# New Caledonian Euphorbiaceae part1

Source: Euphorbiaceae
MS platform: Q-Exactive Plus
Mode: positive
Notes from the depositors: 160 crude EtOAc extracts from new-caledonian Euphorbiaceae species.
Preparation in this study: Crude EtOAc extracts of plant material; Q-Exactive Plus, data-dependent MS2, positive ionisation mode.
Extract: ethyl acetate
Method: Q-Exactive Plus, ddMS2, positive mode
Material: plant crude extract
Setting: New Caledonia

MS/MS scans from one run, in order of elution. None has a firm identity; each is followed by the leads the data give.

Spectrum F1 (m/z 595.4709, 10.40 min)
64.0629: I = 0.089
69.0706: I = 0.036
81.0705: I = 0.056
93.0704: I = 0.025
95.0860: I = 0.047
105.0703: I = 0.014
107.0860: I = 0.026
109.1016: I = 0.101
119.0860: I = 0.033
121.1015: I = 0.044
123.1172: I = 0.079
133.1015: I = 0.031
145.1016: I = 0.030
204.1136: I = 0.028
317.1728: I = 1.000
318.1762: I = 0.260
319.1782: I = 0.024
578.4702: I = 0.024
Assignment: Fragments with one fitting formula: 123.1172 C9H15+, 109.1016 C8H13+, 81.0705 C6H9+.

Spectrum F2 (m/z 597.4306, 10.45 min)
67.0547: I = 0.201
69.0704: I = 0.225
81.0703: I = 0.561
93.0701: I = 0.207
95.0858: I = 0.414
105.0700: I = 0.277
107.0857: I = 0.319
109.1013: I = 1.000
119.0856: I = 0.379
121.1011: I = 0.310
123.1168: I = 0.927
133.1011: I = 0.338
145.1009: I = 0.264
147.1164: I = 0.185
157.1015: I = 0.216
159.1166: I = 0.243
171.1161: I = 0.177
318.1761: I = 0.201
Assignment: Fragments with one fitting formula: 159.1166 C12H15+, 157.1015 C12H13+, 145.1009 C11H13+, 133.1011 C10H13+, 123.1168 C9H15+, 121.1011 C9H13+, 119.0856 C9H11+, 109.1013 C8H13+, 107.0857 C8H11+, 105.0700 C8H9+, 95.0858 C7H11+, 93.0701 C7H9+, 81.0703 C6H9+, 69.0704 C5H9+, 67.0547 C5H7+.

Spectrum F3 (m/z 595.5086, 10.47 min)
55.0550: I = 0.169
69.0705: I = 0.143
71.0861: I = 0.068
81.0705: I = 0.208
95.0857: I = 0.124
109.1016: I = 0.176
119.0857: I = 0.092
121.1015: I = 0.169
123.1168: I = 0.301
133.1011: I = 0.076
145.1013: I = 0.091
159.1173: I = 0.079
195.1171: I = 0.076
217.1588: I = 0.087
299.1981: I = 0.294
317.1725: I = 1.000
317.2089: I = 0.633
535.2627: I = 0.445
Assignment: Fragments with one fitting formula: 159.1173 C12H15+, 145.1013 C11H13+, 133.1011 C10H13+, 123.1168 C9H15+, 121.1015 C9H13+, 119.0857 C9H11+, 109.1016 C8H13+, 95.0857 C7H11+, 81.0705 C6H9+, 71.0861 C5H11+, 69.0705 C5H9+.
